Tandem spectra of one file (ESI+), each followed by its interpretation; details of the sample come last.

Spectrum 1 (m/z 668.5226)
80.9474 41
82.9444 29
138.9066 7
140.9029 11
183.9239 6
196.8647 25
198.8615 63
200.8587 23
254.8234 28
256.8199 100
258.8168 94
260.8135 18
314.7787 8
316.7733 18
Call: Likely inorganic or metal-containing ion. Confidence 0.80. RT = 36 s

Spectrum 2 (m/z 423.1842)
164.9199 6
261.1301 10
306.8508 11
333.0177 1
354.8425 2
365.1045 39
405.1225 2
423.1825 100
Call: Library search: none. Candidate ion formulas, none certain: C22H31O6S+ (score 0.09, explains 43%). Neutral losses: C6H10O5 to 261.1301. RT = 43 s

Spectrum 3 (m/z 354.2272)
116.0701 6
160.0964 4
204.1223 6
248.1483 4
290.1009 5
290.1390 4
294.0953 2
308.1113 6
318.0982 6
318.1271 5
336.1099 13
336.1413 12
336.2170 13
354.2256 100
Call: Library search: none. No formula scored well. By mass alone: 160.0964 C7H14NO3+, 116.0701 C5H10NO2+. RT = 167 s

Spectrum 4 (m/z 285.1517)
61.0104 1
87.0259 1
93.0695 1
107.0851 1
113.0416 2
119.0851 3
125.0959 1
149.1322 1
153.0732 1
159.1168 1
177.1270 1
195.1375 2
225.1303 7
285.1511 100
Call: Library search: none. Candidate ion formulas, none certain: C15H25O3S+ (score 0.85, explains 92%). If C15H25O3S+: main product ions: 225.1303 C13H21OS+, 195.1375 C12H19O2+, 177.1270 C12H17O+, 159.1168 C12H15+, 153.0732 C9H13S+, 149.1322 C11H17+, 125.0959 C8H13O+, 119.0851 C9H11+, 113.0416 C6H9S+, 107.0851 C8H11+, 93.0695 C7H9+, 87.0259 C4H7S+, 61.0104 C2H5S+. Neutral losses: C2H4O2 to 225.1303. RT = 180 s

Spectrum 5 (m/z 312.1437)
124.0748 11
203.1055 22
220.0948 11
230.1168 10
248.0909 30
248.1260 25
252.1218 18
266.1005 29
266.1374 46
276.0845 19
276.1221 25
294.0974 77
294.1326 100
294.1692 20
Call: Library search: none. No formula scored well. Neutral losses: H2O to 294.1326, 2 H2O to 276.1221, CH2O2 to 266.1374, C2H6O to 266.1005. By mass alone: 124.0748 C7H10NO+. RT = 189 s

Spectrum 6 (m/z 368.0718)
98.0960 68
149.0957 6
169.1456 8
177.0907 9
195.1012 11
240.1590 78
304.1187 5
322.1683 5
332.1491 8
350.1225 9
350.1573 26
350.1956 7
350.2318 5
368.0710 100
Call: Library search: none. No formula scored well. By mass alone: 149.0957 C10H13O+, 98.0960 C6H12N+. RT = 236 s

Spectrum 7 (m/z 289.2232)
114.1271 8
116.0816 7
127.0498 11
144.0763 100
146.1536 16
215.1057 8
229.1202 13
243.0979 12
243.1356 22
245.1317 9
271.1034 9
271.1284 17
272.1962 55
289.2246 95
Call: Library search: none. Candidate ion formulas, none certain: C13H29N4O3+ (score 0.90, explains 45%). If right, neutral C13H28N4O3, [M+H]+. If C13H29N4O3+: assigned ions: 272.1962 C13H26N3O3+, 146.1536 C8H20NO+, 144.0763 C5H10N3O2+, 127.0498 C5H7N2O2+, 116.0816 C4H10N3O+, 114.1271 C7H16N+. Neutral losses: NH3 to 272.1962. RT = 268 s

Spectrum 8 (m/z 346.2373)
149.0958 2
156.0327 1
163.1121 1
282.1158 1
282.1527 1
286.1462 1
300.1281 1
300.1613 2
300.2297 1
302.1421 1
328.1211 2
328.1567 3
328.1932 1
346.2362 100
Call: Best ion formula, uncertain: C21H32NO3+. RT = 275 s

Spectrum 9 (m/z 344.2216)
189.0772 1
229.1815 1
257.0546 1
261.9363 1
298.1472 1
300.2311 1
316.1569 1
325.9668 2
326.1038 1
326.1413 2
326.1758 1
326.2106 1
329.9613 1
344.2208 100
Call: Best ion formula, uncertain: C21H30NO3+. The call may need more than this one scan. RT = 294 s

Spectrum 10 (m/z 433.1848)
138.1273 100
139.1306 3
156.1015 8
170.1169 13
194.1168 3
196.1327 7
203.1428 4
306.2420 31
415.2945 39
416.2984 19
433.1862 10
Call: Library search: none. No formula scored well. By mass alone: 170.1169 C9H16NO2+, 156.1015 C8H14NO2+, 138.1273 C9H16N+. RT = 295 s

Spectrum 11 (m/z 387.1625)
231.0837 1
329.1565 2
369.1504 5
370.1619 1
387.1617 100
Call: C16H28NaO9+; most likely C16H28O9 as [M+Na]+. No structure assigned. Confidence 0.72. RT = 297 s.
Peak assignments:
- 231.0837: C8H16NaO6+
- 329.1565: C14H26NaO7+ (loss of C2H2O2)
- 369.1504: C16H26NaO8+ (loss of H2O)
- 387.1617: precursor

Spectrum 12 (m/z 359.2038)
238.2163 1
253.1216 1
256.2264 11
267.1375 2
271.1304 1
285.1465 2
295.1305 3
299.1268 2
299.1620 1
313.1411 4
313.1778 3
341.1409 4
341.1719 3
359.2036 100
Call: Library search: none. No formula scored well. RT = 314 s

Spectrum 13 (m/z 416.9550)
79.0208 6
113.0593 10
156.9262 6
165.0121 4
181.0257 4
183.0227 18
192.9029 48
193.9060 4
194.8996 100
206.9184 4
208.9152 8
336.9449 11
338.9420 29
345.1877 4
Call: Likely inorganic or metal-containing ion. Confidence 0.80. RT = 342 s

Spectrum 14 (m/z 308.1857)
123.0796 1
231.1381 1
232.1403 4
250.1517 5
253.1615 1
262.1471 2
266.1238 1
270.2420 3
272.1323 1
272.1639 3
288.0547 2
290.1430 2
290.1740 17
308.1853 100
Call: C17H26NO4+; most likely C17H25NO4 as [M+H]+. No structure assigned. Confidence 0.85. RT = 373 s.
Peak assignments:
- 123.0796: C8H11O+
- 231.1381: C15H19O2+ (loss of C2H7NO2)
- 272.1639: C17H22NO2+ (loss of 2 H2O)
- 290.1740: C17H24NO3+ (loss of H2O)
- 308.1853: precursor

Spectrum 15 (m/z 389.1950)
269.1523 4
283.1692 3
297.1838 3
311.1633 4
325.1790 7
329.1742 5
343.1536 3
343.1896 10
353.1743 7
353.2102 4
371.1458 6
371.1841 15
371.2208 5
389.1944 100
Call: Best ion formula, uncertain: C22H29O6+. Confidence 0.59. RT = 392 s.
Peak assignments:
- 269.1523: C18H21O2+
- 283.1692: C19H23O2+
- 297.1838: C20H25O2+ (loss of C2H4O4)
- 311.1633: C20H23O3+ (loss of C2H6O3)
- 325.1790: C21H25O3+ (loss of CH2O2 + H2O)
- 329.1742: C20H25O4+ (loss of C2H4O2)
- 343.1536: C20H23O5+ (loss of C2H6O)
- 343.1896: C21H27O4+ (loss of CH2O2)
- 353.1743: C22H25O4+ (loss of 2 H2O)
- 371.1841: C22H27O5+ (loss of H2O)
- 389.1944: precursor

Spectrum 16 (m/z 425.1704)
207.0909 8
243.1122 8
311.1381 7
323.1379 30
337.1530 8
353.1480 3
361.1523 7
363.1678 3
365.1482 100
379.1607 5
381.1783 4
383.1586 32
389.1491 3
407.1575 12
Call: C23H25N2O6+; most likely C23H24N2O6 as [M+H]+. No structure assigned. This scan alone may not settle the call. Confidence 0.78. RT = 407 s.
Peak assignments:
- 207.0909: C14H11N2+
- 243.1122: C14H15N2O2+
- 311.1381: C18H19N2O3+
- 323.1379: C19H19N2O3+
- 337.1530: C20H21N2O3+ (loss of C3H4O3)
- 361.1523: C22H21N2O3+ (loss of CH2O2 + H2O)
- 365.1482: C21H21N2O4+ (loss of C2H4O2)
- 383.1586: C21H23N2O5+ (loss of C2H2O)
- 407.1575: C23H23N2O5+ (loss of H2O)

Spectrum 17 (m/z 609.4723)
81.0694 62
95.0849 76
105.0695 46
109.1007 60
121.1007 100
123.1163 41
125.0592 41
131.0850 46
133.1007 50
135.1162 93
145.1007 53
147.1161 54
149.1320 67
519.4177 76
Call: Best ion formula, uncertain: C36H65O7+. Confidence 0.55. RT = 459 s.
Peak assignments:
- 81.0694: C6H9+
- 95.0849: C7H11+
- 105.0695: C8H9+
- 109.1007: C8H13+
- 121.1007: C9H13+
- 123.1163: C9H15+
- 125.0592: C7H9O2+
- 131.0850: C10H11+
- 133.1007: C10H13+
- 135.1162: C10H15+
- 145.1007: C11H13+
- 147.1161: C11H15+
- 149.1320: C11H17+
- 519.4177: C36H55O2+ (loss of H10O5)

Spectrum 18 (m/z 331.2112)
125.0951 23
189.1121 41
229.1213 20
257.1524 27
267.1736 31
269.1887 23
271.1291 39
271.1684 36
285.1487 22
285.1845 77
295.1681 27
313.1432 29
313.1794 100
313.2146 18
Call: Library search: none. No formula scored well. RT = 463 s

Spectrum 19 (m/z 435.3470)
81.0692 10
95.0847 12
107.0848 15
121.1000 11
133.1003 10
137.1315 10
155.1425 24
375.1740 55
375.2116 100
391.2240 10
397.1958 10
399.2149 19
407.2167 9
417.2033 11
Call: Best ion formula, uncertain: C27H47O4+. RT = 529 s

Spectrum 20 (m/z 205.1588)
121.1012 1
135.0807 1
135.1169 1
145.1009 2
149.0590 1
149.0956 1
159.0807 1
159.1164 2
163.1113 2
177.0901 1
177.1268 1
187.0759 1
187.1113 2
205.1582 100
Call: Best ion formula, uncertain: C14H21O+. The call may need more than this one scan. Confidence 0.84. RT = 530 s.
Peak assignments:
- 121.1012: C9H13+ (loss of C5H8O)
- 135.0807: C9H11O+ (loss of C5H10)
- 135.1169: C10H15+ (loss of C4H6O)
- 145.1009: C11H13+ (loss of C3H8O)
- 149.0956: C10H13O+ (loss of C4H8)
- 159.1164: C12H15+ (loss of C2H6O)
- 163.1113: C11H15O+ (loss of C3H6)
- 177.1268: C12H17O+ (loss of C2H4)
- 205.1582: precursor

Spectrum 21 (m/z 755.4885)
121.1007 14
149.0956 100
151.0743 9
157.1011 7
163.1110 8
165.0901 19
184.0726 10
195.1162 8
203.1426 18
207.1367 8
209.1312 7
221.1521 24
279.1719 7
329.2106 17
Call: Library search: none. No formula scored well. By mass alone: 163.1110 C11H15O+, 149.0956 C10H13O+, 121.1007 C9H13+. RT = 578 s

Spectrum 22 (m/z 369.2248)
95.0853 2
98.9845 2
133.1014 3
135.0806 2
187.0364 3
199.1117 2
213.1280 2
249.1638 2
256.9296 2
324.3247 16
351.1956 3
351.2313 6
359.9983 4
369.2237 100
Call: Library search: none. No formula scored well. By mass alone: 95.0853 C7H11+. RT = 585 s

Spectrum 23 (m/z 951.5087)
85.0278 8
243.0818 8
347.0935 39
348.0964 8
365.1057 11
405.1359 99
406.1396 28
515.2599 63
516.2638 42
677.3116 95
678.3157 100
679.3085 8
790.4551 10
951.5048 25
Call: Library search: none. No formula scored well. By mass alone: 85.0278 C4H5O2+. RT = 638 s

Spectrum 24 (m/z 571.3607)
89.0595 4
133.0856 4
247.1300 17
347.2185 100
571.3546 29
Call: Best ion formula, uncertain: C32H52NaO7+. Confidence 0.80. RT = 672 s.
Peak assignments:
- 247.1300: C13H20NaO3+
- 347.2185: C19H32NaO4+
- 571.3546: precursor

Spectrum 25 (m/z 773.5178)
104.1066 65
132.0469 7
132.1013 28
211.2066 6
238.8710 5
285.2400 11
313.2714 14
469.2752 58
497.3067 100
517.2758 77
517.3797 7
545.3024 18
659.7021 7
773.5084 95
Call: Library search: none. No formula scored well. By mass alone: 132.1013 C6H14NO2+, 104.1066 C5H14NO+. Possible markers: 104.1066 (choline). RT = 724 s

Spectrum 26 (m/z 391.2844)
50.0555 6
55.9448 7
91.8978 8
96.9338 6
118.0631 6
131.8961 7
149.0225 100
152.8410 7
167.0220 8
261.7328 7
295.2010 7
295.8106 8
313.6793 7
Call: C24H39O4+; most likely C24H38O4 as [M+H]+. No structure assigned. Class: Benzene and substituted derivatives. Confidence 0.89. RT = 877 s.
Peak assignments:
- 149.0225: C8H5O3+
Structure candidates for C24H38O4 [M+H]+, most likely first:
- Dioctyl Phthalate, CCCCCCCCOC(=O)c1ccccc1C(=O)OCCCCCCCC, p=6%
- Diisooctyl phthalate, CC(C)CCCCCOC(=O)c1ccccc1C(=O)OCCCCCC(C)C, p=5%
- something else, p=89%

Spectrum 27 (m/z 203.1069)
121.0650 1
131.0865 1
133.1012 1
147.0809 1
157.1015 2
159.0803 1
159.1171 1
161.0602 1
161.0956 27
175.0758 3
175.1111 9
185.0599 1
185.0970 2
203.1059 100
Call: Best ion formula, uncertain: C13H15O2+. Another ion of the same compound would help confirm this. Confidence 0.69. RT = 888 s.
Peak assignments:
- 133.1012: C10H13+ (loss of C3H2O2)
- 147.0809: C10H11O+ (loss of C3H4O)
- 157.1015: C12H13+ (loss of CH2O2)
- 159.0803: C11H11O+ (loss of C2H4O)
- 159.1171: C12H15+ (loss of CO2)
- 161.0956: C11H13O+ (loss of C2H2O)
- 175.1111: C12H15O+ (loss of CO)
- 203.1059: precursor

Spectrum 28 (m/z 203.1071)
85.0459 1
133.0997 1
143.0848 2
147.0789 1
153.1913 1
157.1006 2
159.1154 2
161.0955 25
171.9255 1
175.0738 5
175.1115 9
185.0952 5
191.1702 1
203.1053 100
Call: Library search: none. Candidate ion formulas, none certain: C13H15O2+ (score 0.94, explains 50%). If C13H15O2+: fragments: 185.0952 C13H13O+, 175.1115 C12H15O+, 175.0738 C11H11O2+, 161.0955 C11H13O+, 159.1154 C12H15+, 157.1006 C12H13+, 147.0789 C10H11O+, 143.0848 C11H11+, 133.0997 C10H13+. Neutral losses: H2O to 185.0952, CO to 175.1115, C2H2O to 161.0955. RT = 948 s

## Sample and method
Source given for the study: environmental samples
Mass spectrometer: LTQ Orbitrap Elite
Material: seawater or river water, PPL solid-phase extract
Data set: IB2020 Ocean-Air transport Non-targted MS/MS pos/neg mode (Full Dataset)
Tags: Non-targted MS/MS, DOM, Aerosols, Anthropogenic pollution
